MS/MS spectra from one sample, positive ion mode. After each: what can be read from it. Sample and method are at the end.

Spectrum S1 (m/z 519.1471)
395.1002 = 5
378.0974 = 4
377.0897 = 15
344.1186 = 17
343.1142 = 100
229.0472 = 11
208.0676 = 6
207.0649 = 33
[M+Na]+ of C23H28O12; probably mycophenolic acid acyl glucuronide, COc1c(C)c2c(c(O)c1CC=C(C)CCC(=O)OC1OC(C(=O)O)C(O)C(O)C1O)C(=O)OC2 or a near isomer. Class: Organooxygen compounds. It comes off at 3.8 min.
Candidates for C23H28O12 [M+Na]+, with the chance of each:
mycophenolic acid acyl glucuronide, COc1c(C)c2c(c(O)c1CC=C(C)CCC(=O)OC1OC(C(=O)O)C(O)C(O)C1O)C(=O)OC2 (0.73)
mycophenolic acid glucuronide, COc1c(C)c2c(c(OC3OC(C(=O)O)C(O)C(O)C3O)c1CC=C(C)CCC(=O)O)C(=O)OC2 (0.11)
not listed (0.16)
Annotated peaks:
343.1142 = C17H20NaO6+
207.0649 = C11H11O4+

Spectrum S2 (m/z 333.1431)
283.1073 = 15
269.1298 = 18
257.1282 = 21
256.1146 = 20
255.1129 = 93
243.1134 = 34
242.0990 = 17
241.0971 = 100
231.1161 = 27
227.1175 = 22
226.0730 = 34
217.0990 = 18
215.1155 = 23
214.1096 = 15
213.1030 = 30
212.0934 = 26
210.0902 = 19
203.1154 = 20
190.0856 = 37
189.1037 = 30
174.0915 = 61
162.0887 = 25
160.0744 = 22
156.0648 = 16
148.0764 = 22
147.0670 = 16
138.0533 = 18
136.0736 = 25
Ion formula probably C17H21N2O5+. It comes off at 3.9 min.
Annotated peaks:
283.1073 = C16H15N2O3+ (loss of CH6O2)
257.1282 = C15H17N2O2+ (loss of C2H4O3)
255.1129 = C15H15N2O2+ (loss of C2H6O3)
243.1134 = C14H15N2O2+ (loss of C3H6O3)
241.0971 = C14H13N2O2+ (loss of C3H8O3)
227.1175 = C14H15N2O+
226.0730 = C13H10N2O2+•
214.1096 = C13H14N2O+•
212.0934 = C13H12N2O+•
210.0902 = C14H12NO+
190.0856 = C11H12NO2+
174.0915 = C11H12NO+
160.0744 = C10H10NO+
156.0648 = C7H10NO3+
147.0670 = C9H9NO+•

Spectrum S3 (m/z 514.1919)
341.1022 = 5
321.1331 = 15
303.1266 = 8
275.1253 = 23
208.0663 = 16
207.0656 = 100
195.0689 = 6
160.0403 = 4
[M+NH4]+ of C23H28O12; a weak lead is mycophenolic acid acyl glucuronide, COc1c(C)c2c(c(O)c1CC=C(C)CCC(=O)OC1OC(C(=O)O)C(O)C(O)C1O)C(=O)OC2 or something close to it. Class: Organooxygen compounds. It comes off at 4.0 min.
Candidates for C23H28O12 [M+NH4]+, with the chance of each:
mycophenolic acid acyl glucuronide, COc1c(C)c2c(c(O)c1CC=C(C)CCC(=O)OC1OC(C(=O)O)C(O)C(O)C1O)C(=O)OC2 (0.68)
mycophenolic acid glucuronide, COc1c(C)c2c(c(OC3OC(C(=O)O)C(O)C(O)C3O)c1CC=C(C)CCC(=O)O)C(=O)OC2 (0.14)
not listed (0.18)
Annotated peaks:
321.1331 = C17H21O6+
303.1266 = C10H23O10+
275.1253 = C16H19O4+
207.0656 = C11H11O4+

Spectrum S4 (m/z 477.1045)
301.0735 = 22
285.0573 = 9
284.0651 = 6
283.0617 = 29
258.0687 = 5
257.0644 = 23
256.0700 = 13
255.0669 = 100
[M+H]+ of C22H21ClN2O8; probably CN1C(=O)C(OC2OC(C(=O)O)C(O)C(O)C2O)N=C(c2ccccc2)c2cc(Cl)ccc21 or a near isomer. Class: Organooxygen compounds. It comes off at 4.2 min.
Candidates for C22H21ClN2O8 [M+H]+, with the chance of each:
CN1C(=O)C(OC2OC(C(=O)O)C(O)C(O)C2O)N=C(c2ccccc2)c2cc(Cl)ccc21 (0.72)
not listed (0.28)
Annotated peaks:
301.0735 = C16H14ClN2O2+
283.0617 = C16H12ClN2O+
257.0644 = C11H13O7+
255.0669 = C15H12ClN2+

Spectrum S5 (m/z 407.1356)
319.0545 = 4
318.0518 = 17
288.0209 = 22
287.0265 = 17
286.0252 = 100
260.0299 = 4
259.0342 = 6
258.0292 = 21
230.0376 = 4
[M+H]+ of C20H23ClN2O5: Amlodipine metabolite M9, CCOC(=O)c1c(COCCN)nc(C)c(C(=O)OC)c1-c1ccccc1Cl. Some main peaks are unassigned, so the spectrum may be mixed. It comes off at 4.2 min.

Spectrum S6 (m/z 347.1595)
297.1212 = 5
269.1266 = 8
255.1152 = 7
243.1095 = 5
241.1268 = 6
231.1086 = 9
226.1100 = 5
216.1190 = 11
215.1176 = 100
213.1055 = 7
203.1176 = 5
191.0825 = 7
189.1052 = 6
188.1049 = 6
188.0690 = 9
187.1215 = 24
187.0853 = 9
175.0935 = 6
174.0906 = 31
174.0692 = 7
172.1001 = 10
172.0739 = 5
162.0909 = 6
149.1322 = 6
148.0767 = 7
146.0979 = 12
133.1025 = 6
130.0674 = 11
Ion formula probably C18H23N2O5+. It comes off at 4.3 min.
Annotated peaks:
297.1212 = C17H17N2O3+ (loss of CH6O2)
269.1266 = C16H17N2O2+ (loss of C2H6O3)
215.1176 = C13H15N2O+
203.1176 = C12H15N2O+
188.0690 = C11H10NO2+
187.1215 = C12H15N2+
187.0853 = C11H11N2O+
174.0906 = C11H12NO+
172.0739 = C11H10NO+
162.0909 = C10H12NO+
149.1322 = C11H17+

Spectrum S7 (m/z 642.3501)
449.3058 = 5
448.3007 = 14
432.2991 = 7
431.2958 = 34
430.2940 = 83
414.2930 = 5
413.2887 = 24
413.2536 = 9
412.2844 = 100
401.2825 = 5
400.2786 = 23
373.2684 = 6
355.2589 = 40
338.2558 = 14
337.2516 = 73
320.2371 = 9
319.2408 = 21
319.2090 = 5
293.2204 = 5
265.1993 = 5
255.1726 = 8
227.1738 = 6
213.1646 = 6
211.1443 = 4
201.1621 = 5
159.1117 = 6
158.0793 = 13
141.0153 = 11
[M+H]+ of C32H51NO12; a weak lead is CC(CCC(=O)NCC(=O)O)C1CCC2C3C(O)CC4CC(OC5OC(C(=O)O)C(O)C(O)C5O)CCC4(C)C3CC(O)C12C or something close to it. Class: Steroids and steroid derivatives. It comes off at 4.4 min.
Candidates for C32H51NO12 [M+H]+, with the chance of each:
CC(CCC(=O)NCC(=O)O)C1CCC2C3C(O)CC4CC(OC5OC(C(=O)O)C(O)C(O)C5O)CCC4(C)C3CC(O)C12C (0.38)
CC(CCC(=O)NCC(=O)O)C1CCC2C3C(O)CC4CC(O)CCC4(C)C3CC(OC3OC(C(=O)O)C(O)C(O)C3O)C12C (in silico) (0.04)
CC(CCC(=O)NCC(=O)O)C1CCC2C3CCC4CC(OC5OC(C(=O)O)C(O)C(O)C5O)CC(O)C4(C)C3CC(O)C12C (0.04)
not listed (0.54)
Annotated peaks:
430.2940 = C26H40NO4+
413.2536 = C22H37O7+
412.2844 = C26H38NO3+
337.2516 = C24H33O+
320.2371 = C23H30N+
319.2408 = C24H31+
319.2090 = C16H31O6+
265.1993 = C13H29O5+
255.1726 = C18H23O+
201.1621 = C15H21+

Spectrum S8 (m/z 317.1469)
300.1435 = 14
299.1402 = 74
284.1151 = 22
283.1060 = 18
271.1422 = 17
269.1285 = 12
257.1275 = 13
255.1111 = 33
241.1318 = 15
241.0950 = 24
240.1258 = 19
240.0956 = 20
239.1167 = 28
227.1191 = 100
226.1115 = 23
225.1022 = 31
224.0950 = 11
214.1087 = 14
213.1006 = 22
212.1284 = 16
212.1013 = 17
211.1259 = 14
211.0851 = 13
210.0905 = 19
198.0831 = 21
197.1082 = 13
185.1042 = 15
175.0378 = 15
Likely formula C17H20N2O4 ([M+H]+, ion C17H21N2O4+). A better scan would help confirm this. It comes off at 4.4 min.
Annotated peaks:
284.1151 = C16H16N2O3+•
283.1060 = C16H15N2O3+ (loss of CH6O)
271.1422 = C16H19N2O2+ (loss of CH2O2)
269.1285 = C16H17N2O2+ (loss of CH4O2)
257.1275 = C15H17N2O2+ (loss of C2H4O2)
255.1111 = C15H15N2O2+ (loss of C2H6O2)
241.1318 = C15H17N2O+ (loss of C2H4O3)
241.0950 = C14H13N2O2+ (loss of C3H8O2)
240.1258 = C15H16N2O+•
239.1167 = C15H15N2O+ (loss of C2H6O3)
225.1022 = C14H13N2O+ (loss of C3H8O3)
224.0950 = C14H12N2O+•
214.1087 = C13H14N2O+•
213.1006 = C13H13N2O+
212.1284 = C11H18NO3+
211.0851 = C13H11N2O+
210.0905 = C14H12NO+
175.0378 = C10H7O3+

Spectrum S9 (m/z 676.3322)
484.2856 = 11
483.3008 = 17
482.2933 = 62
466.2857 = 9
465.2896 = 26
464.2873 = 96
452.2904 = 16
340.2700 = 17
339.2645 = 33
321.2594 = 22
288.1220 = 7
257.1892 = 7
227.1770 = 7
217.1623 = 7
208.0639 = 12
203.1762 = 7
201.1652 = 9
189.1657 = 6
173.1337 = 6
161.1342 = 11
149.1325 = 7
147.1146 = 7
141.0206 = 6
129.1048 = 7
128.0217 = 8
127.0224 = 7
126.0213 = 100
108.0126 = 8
Likely formula C32H53NO12S ([M+H]+, ion C32H54NO12S+). Class: Steroids and steroid derivatives. It comes off at 4.5 min.
Candidates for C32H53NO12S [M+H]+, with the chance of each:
CC(CCC(=O)NCCS(=O)(=O)O)C1CCC2C3C(O)CC4CC(OC5OC(C(=O)O)C(O)C(O)C5O)CCC4(C)C3CCC12C (in silico) (0.04)
CC(CCC(=O)NCCS(=O)(=O)O)C1CCC2C3CC(O)C4CC(OC5OC(C(=O)O)C(O)C(O)C5O)CCC4(C)C3CCC12C (0.04)
CC(CCC(=O)NCCS(=O)(=O)O)C1CCC2C3C(OC4OC(C(=O)O)C(O)C(O)C4O)CC4CC(O)CCC4(C)C3CCC12C (in silico) (0.03)
not listed (0.89)
Annotated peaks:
464.2873 = C30H40O4+•
452.2904 = C29H40O4+•
321.2594 = C21H37S+
288.1220 = C16H18NO4+
257.1892 = C18H25O+
227.1770 = C17H23+
217.1623 = C12H25OS+
208.0639 = C7H14NO4S+
201.1652 = C12H25S+
189.1657 = C11H25S+
161.1342 = C9H21S+
149.1325 = C11H17+
141.0206 = C3H9O4S+
126.0213 = C2H8NO3S+

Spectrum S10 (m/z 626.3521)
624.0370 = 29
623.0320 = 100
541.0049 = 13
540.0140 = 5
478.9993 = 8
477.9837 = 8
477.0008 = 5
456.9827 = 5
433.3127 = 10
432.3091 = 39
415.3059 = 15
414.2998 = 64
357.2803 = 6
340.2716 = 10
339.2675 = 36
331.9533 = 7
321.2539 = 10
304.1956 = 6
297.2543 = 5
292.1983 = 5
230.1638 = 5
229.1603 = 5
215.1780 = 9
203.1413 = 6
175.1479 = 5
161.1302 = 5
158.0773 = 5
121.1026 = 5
Likely formula C32H51NO11 ([M+H]+, ion C32H52NO11+). It comes off at 4.9 min.

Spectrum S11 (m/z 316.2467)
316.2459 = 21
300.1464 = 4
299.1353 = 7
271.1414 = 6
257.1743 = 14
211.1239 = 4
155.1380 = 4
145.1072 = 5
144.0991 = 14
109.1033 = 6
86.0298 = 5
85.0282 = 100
Composition C17H34NO4+; not identified further. Class: Fatty Acyls. A better scan would help confirm this. It comes off at 4.9 min.
Annotated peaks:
316.2459 = C17H34NO4+ (precursor)
257.1743 = C14H25O4+ (loss of C3H9N)
85.0282 = C4H5O2+

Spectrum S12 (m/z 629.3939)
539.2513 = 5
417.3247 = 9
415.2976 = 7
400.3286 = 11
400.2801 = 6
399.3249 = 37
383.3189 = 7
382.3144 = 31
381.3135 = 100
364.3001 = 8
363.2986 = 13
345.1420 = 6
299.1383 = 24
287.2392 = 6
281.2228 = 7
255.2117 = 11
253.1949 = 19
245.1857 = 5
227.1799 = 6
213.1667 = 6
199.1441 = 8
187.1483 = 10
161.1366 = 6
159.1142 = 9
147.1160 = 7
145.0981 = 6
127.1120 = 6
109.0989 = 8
Low-mass fragments fit 147.1160 C11H15+, 127.1120 C8H15O+. It comes off at 4.9 min.

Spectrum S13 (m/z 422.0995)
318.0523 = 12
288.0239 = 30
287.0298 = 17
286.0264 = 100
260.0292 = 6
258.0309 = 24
Likely O-Des[2-aminoethyl]-O-carboxymethyl dehydroamlodipine, CCOC(=O)c1c(COCC(=O)O)nc(C)c(C(=O)OC)c1-c1ccccc1Cl (C20H20ClNO7, [M+H]+). Class: Benzene and substituted derivatives. It comes off at 5.0 min.
Candidates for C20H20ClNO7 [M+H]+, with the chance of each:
O-Des[2-aminoethyl]-O-carboxymethyl dehydroamlodipine, CCOC(=O)c1c(COCC(=O)O)nc(C)c(C(=O)OC)c1-c1ccccc1Cl (0.88)
not listed (0.12)
Annotated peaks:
318.0523 = C16H13ClNO4+
288.0239 = C11H11ClNO6+
286.0264 = C15H9ClNO3+
258.0309 = C14H9ClNO2+

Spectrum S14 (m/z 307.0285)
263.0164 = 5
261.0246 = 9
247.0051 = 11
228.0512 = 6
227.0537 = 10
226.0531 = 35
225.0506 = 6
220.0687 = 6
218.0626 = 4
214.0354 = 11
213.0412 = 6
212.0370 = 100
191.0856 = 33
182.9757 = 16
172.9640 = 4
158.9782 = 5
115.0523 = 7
Likely formula C16H12Cl2O2 ([M+H]+, ion C16H13Cl2O2+). It comes off at 5.0 min.
Annotated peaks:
247.0051 = C14H9Cl2+ (loss of C2H4O2)
226.0531 = C15H11Cl+•
212.0370 = C14H9Cl+•
191.0856 = C15H11+
182.9757 = C9H5Cl2+

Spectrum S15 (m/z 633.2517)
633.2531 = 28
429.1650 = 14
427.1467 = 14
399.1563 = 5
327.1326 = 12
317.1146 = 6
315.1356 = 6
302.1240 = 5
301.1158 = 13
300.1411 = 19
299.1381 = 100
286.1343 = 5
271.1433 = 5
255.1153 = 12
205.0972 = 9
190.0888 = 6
Ion formula probably C33H37N4O9+. It comes off at 5.1 min.
Annotated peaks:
633.2531 = C33H37N4O9+ (precursor)
429.1650 = C22H25N2O7+
399.1563 = C26H23O4+
327.1326 = C18H19N2O4+
315.1356 = C22H19O2+
302.1240 = C13H20NO7+
301.1158 = C16H17N2O4+
299.1381 = C17H19N2O3+
271.1433 = C16H19N2O2+
255.1153 = C20H15+
205.0972 = C11H13N2O2+

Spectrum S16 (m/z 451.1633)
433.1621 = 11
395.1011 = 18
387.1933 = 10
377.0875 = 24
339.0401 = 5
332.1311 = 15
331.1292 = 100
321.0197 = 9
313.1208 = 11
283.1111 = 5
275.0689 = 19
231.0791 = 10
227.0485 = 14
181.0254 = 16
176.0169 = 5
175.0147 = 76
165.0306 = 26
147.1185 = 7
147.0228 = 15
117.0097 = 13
Ion formula probably C19H33O8P2+. It comes off at 5.1 min.
Annotated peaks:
395.1011 = C15H25O8P2+ (loss of C4H8)
377.0875 = C15H23O7P2+ (loss of C4H10O)
339.0401 = C11H17O8P2+
313.1208 = C15H22O5P+
231.0791 = C17H11O+
181.0254 = C5H10O5P+
175.0147 = C6H8O4P+
165.0306 = C5H10O4P+

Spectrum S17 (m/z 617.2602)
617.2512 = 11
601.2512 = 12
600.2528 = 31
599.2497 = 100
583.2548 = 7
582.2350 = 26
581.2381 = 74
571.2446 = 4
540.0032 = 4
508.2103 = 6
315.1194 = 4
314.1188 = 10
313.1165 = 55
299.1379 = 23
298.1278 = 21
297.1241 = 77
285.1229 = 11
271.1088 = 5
Ion formula probably C33H37N4O8+. A better scan would help confirm this. It comes off at 5.2 min.
Annotated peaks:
617.2512 = C33H37N4O8+ (precursor)
599.2497 = C33H35N4O7+ (loss of H2O)
581.2381 = C33H33N4O6+ (loss of 2 H2O)
508.2103 = C32H30NO5+
313.1165 = C17H17N2O4+
299.1379 = C17H19N2O3+
285.1229 = C16H17N2O3+

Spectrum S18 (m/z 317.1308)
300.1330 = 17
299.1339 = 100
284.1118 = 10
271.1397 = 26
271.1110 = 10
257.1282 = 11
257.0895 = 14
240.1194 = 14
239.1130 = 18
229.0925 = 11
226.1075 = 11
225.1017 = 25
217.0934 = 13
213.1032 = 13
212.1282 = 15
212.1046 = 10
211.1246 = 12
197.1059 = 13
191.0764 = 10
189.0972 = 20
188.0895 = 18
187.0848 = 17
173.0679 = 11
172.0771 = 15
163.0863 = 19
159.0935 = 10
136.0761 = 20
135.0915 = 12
Mass differences fit C5H7NO3 to 188.0895. Low-mass fragments fit 136.0761 C8H10NO+. Commonly read as 136.0761 (tyrosine immonium), though other structures fit. It comes off at 5.2 min.

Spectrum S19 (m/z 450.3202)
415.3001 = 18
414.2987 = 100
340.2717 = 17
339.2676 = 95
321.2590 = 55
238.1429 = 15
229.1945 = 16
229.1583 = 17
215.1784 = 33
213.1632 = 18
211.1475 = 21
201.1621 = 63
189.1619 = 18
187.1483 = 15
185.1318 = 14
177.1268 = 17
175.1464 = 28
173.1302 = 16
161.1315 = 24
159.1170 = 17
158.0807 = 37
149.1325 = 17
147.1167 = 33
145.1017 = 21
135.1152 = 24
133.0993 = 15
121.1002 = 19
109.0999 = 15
Likely Glycoursodeoxycholic acid, CC(CCC(=O)NCC(=O)O)C1CCC2C3C(O)CC4CC(O)CCC4(C)C3CCC12C (C26H43NO5, [M+H]+). Class: Steroids and steroid derivatives. It comes off at 5.3 min.
Candidates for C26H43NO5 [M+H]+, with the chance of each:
Glycoursodeoxycholic acid, CC(CCC(=O)NCC(=O)O)C1CCC2C3C(O)CC4CC(O)CCC4(C)C3CCC12C (0.83)
glycodeoxycholic acid, CC(CCC(=O)NCC(=O)O)C1CCC2C3CCC4CC(O)CCC4(C)C3CC(O)C12C (0.03)
not listed (0.14)
Annotated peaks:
414.2987 = C26H40NO3+ (loss of 2 H2O)
339.2676 = C24H35O+
238.1429 = C13H20NO3+
229.1945 = C17H25+
229.1583 = C16H21O+
215.1784 = C16H23+
213.1632 = C16H21+
211.1475 = C16H19+
201.1621 = C15H21+
189.1619 = C14H21+
187.1483 = C14H19+
185.1318 = C14H17+
177.1268 = C12H17O+
175.1464 = C13H19+
161.1315 = C12H17+
159.1170 = C12H15+
158.0807 = C7H12NO3+ (*C(C)CCC(=O)NCC(=O)O)
149.1325 = C11H17+
147.1167 = C11H15+
145.1017 = C11H13+
121.1002 = C9H13+
109.0999 = C8H13+

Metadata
Sample origin: Homo sapiens
Instrument: maXis
Material: plasma
Project: S aureus infection biomarkers
